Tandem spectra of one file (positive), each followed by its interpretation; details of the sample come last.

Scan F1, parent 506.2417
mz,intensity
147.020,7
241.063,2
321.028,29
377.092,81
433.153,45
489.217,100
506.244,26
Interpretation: Likely formula C23H38O7P2 ([M+NH4]+, ion C23H42NO7P2+). Observed at 2.2 min.
Structure candidates for C23H38O7P2 [M+NH4]+, most likely first: CC(C)(C)c1cc(C(C)(C)C)c(OP2OCC3(CO2)COP(=O)(O)OC3)c(C(C)(C)C)c1 (in silico) (0.18) | something else (0.82)
Annotated peaks: 506.244: C23H42NO7P2+ precursor | 489.217: C23H39O7P2+ (NH3 lost) | 433.153: C19H31O7P2+ (C4H11N lost) | 377.092: C15H23O7P2+ (C8H19N lost) | 321.028: C11H15O7P2+ (C12H27N lost) | 147.020: C5H8O3P+

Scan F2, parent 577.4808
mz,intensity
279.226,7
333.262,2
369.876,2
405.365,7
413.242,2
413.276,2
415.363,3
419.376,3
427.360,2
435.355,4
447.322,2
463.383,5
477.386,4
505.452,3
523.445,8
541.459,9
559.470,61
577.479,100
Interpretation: Ion formula probably C36H65O5+. A better scan would help confirm this. Observed at 3.4 min.
Structure candidates for C36H64O5 [M+H]+, most likely first: CC1CC(C)(C)C2CCC3(C)C(CCC4C5(C)CCC(C(C)C(O)CC(O)C(O)C(O)CO)C5CCC43C)C2(C)C1 (0.11) | CCCCCCCCCCCC1CCC(C2CCC(CC(O)CCCCCCCCCCC3=CC(C)OC3=O)O2)O1 (0.08) | COCC(O)CC1CCCC(C2CCC(C)C3C(O)C4C(C)C5(C)C(O)C(C(C)O)C(C)CC5(C)CC4(C)CC23)C1 (0.06) | CCOC(O)CC1CCC(C2CCC(C)C3C(O)C4C(C)C5(C)C(O)C(C(C)O)C(C)CC5(C)CC4(C)CC23)CC1 (0.04) | something else (0.71)
Annotated peaks: 577.479: C36H65O5+ precursor | 559.470: C36H63O4+ (H2O lost) | 541.459: C36H61O3+ (2 H2O lost)

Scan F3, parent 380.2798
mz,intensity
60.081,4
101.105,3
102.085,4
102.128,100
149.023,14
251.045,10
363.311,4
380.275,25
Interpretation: Candidate ion formulas, none certain: C22H38NO4+ (56% of fragment height). Top candidate: [M+H]+ of C22H37NO4. Assuming C22H38NO4+: assigned ions: 149.023 C8H5O3+, 102.128 C6H16N+. Observed at 3.4 min.

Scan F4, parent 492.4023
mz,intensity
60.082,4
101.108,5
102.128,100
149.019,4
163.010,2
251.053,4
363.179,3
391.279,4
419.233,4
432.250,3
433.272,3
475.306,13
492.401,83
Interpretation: Fragments with one fitting formula: 102.128 C6H16N+, 101.108 C5H13N2+. Observed at 3.4 min.

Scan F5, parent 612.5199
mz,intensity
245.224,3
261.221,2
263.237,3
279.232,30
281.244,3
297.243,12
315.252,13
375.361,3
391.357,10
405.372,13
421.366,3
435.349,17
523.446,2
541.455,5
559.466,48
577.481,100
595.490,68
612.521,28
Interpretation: Likely formula C36H66O6 ([M+NH4]+, ion C36H70NO6+). Observed at 2.6 min.
Annotated peaks: 612.521: C36H70NO6+ precursor | 595.490: C36H67O6+ (NH3 lost) | 577.481: C36H65O5+ (H2O + NH3 lost) | 405.372: C27H49O2+ | 391.357: C26H47O2+ | 315.252: C18H35O4+ | 297.243: C18H33O3+ | 279.232: C18H31O2+

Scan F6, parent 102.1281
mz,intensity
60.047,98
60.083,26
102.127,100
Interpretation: Ion formula probably C6H16N+. Observed at 3.1 min.

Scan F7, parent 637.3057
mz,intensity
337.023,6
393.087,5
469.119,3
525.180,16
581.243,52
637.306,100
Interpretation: Ion formula probably C33H51O8P2+. This ion alone may not settle the call. Observed at 2.7 min.
Annotated peaks: 637.306: C33H51O8P2+ precursor | 581.243: C29H43O8P2+ (C4H8 lost) | 525.180: C25H35O8P2+ (C8H16 lost) | 469.119: C21H27O8P2+ (C12H24 lost) | 393.087: C15H23O8P2+ | 337.023: C11H15O8P2+

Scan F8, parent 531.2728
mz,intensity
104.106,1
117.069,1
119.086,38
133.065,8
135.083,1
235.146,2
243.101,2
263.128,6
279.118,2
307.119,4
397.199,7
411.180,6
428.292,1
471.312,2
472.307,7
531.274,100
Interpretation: Ion formula probably C33H39O6+. This ion alone may not settle the call. Observed at 2.3 min.
Annotated peaks: 531.274: C33H39O6+ precursor | 411.180: C24H27O6+ (C9H12 lost) | 397.199: C24H29O5+ (C9H10O lost) | 279.118: C22H15+ | 263.128: C15H19O4+ | 243.101: C15H15O3+ | 133.065: C9H9O+ | 119.086: C9H11+

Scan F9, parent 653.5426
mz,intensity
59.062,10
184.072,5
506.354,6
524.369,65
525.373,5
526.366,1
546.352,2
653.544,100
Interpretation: Ion formula probably C38H73N2O6+. This ion alone may not settle the call. Observed at 2.4 min.

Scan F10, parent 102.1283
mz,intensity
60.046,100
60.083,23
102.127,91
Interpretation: Ion formula probably C6H16N+. Observed at 3.4 min.

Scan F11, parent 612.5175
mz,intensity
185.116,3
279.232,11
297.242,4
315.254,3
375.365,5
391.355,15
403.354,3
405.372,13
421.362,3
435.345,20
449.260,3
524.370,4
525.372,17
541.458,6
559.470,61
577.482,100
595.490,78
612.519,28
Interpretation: Likely formula C36H66O6 ([M+NH4]+, ion C36H70NO6+). Observed at 2.4 min.
Annotated peaks: 612.519: C36H70NO6+ precursor | 595.490: C36H67O6+ (NH3 lost) | 577.482: C36H65O5+ (H2O + NH3 lost) | 559.470: C36H63O4+ (2 H2O + NH3 lost) | 405.372: C27H49O2+ | 391.355: C26H47O2+ | 279.232: C18H31O2+

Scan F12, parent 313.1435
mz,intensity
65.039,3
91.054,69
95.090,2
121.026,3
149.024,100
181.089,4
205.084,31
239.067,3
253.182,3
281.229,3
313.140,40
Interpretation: Ion formula probably C19H21O4+. This ion alone may not settle the call. Observed at 3.4 min.
Annotated peaks: 313.140: C19H21O4+ precursor | 149.024: C8H5O3+ (C11H16O lost) | 91.054: C7H7+

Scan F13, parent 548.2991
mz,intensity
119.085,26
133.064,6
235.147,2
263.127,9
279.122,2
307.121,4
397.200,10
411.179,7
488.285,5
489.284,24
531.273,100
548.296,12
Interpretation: Likely formula C33H38O6 ([M+NH4]+, ion C33H42NO6+). Observed at 2.3 min.
Annotated peaks: 548.296: C33H42NO6+ precursor | 531.273: C33H39O6+ (NH3 lost) | 411.179: C24H27O6+ (C9H15N lost) | 397.200: C24H29O5+ (C9H13NO lost) | 263.127: C15H19O4+ | 133.064: C9H9O+ | 119.085: C9H11+

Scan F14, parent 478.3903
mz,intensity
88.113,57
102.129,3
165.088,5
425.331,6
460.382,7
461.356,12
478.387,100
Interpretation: Composition C29H52NO4+; not identified further. A better scan would help confirm this. Observed at 2.9 min.

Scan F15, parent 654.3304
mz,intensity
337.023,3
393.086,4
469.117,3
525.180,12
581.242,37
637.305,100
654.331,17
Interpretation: [M+NH4]+ of C33H50O8P2; best candidate, uncertain: CC(C)(C)c1ccc(OP2(=O)OCC3(CO2)COP(=O)(Oc2ccc(C(C)(C)C)cc2C(C)(C)C)OC3)c(C(C)(C)C)c1. Observed at 2.7 min.
Structure candidates for C33H50O8P2 [M+NH4]+, most likely first: CC(C)(C)c1ccc(OP2(=O)OCC3(CO2)COP(=O)(Oc2ccc(C(C)(C)C)cc2C(C)(C)C)OC3)c(C(C)(C)C)c1 (0.63) | something else (0.37)
Annotated peaks: 654.331: C33H54NO8P2+ precursor | 637.305: C33H51O8P2+ (NH3 lost) | 581.242: C29H43O8P2+ (C4H11N lost) | 525.180: C25H35O8P2+ (C8H19N lost)

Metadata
Study design: Untargeted lipidomics compares hepatic lipid profiles of wild type and knockout mice fed a high fat diet for 10 weeks. Each sample pooled liver tissue from three mice of the same group.
Sample metadata: run type: pooled QC; method: QTOF positive mode
Study: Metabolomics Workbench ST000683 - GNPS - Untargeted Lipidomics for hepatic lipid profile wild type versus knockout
